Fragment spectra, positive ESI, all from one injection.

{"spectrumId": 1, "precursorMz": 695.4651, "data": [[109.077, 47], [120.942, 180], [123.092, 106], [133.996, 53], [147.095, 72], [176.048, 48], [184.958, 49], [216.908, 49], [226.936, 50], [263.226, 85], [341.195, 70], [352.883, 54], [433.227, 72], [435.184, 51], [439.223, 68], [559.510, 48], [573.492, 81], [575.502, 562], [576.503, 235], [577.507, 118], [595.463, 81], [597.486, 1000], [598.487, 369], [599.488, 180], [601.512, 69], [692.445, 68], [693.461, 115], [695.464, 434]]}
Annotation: Likely the lipid PA 34:2 (C37H69O8P, [M+Na]+). tR 544 s.
Peaks: 439.223 C21H37NaO6P+; 575.502 C35H68NaO4+; 597.486 C37H66NaO4+ (loss of H3PO4)

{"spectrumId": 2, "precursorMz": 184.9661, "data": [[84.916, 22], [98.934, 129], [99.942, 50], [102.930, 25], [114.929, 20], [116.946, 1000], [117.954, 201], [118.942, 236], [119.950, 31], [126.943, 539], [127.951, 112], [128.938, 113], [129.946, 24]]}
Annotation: Likely inorganic or metal-containing ion. tR 562 s.

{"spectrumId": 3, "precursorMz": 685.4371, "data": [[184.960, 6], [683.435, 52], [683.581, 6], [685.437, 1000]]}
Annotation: The ion is C42H63NaO4P+. Another ion of the same compound would help confirm this. tR 509 s.

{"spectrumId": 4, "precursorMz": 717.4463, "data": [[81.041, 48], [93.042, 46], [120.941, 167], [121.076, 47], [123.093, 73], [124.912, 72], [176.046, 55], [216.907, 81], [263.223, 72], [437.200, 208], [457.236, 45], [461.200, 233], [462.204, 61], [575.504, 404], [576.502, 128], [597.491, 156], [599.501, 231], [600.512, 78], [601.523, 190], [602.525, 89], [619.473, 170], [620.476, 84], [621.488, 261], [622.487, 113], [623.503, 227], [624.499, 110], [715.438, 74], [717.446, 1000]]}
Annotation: Tentatively the lipid PA 36:5 (C39H67O8P, [M+Na]+). tR 547 s.

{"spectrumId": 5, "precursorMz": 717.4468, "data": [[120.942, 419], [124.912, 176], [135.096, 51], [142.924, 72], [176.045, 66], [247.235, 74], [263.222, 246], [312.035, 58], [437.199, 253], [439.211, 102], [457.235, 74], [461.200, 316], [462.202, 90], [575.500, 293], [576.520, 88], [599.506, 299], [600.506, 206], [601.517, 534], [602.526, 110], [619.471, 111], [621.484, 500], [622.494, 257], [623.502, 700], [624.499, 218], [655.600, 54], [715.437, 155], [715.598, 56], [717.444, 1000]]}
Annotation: Best ion formula, uncertain: C39H67NaO8P+. A better scan would help confirm this. Some main peaks are unassigned, so the spectrum may be mixed. tR 490 s.

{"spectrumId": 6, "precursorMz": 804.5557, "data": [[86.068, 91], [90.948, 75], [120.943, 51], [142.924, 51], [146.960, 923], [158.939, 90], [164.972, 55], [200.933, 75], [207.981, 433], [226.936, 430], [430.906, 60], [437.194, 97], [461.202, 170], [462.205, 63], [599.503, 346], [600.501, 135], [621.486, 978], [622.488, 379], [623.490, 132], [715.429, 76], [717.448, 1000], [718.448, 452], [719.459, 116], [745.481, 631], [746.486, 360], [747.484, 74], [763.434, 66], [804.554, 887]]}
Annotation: Tentatively the lipid PC 36:4 (C44H80NO8P, [M+Na]+). tR 554 s.
Peaks: 164.972 C5H3NaO3P+; 717.448 C39H67NaO8P+ (loss of C5H13N); 719.459 C39H69NaO8P+ (loss of C5H11N); 745.481 C41H71NaO8P+ (loss of C3H9N); 746.486 C41H72NaO8P+•; 804.554 precursor

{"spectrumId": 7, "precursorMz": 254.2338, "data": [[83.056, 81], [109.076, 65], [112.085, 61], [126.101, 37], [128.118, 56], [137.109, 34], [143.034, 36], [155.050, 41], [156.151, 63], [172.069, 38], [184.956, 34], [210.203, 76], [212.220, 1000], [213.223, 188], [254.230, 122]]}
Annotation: Small ions: 128.118 C6H14N3+, 109.076 C6H9N2+. No formula scored well. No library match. tR 555 s.

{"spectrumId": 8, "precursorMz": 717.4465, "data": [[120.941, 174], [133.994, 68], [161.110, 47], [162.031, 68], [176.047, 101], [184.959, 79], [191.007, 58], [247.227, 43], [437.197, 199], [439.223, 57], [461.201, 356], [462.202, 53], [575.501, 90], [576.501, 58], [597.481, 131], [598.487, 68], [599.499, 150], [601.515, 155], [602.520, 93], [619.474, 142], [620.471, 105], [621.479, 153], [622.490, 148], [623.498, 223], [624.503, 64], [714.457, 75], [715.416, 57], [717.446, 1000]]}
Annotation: Best ion formula, uncertain: C39H67NaO8P+. A better scan would help confirm this. tR 522 s.

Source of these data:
Organism or sample type: Suillus umbonatus
Mass spectrometer: impact HD
Study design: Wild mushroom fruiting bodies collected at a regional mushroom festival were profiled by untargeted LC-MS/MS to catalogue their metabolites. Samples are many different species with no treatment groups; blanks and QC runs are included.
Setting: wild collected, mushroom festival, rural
Extract: methanol
Material: mushroom fruiting body tissue
Data set: Mount Pisgah Mushrooms 2019 Samples
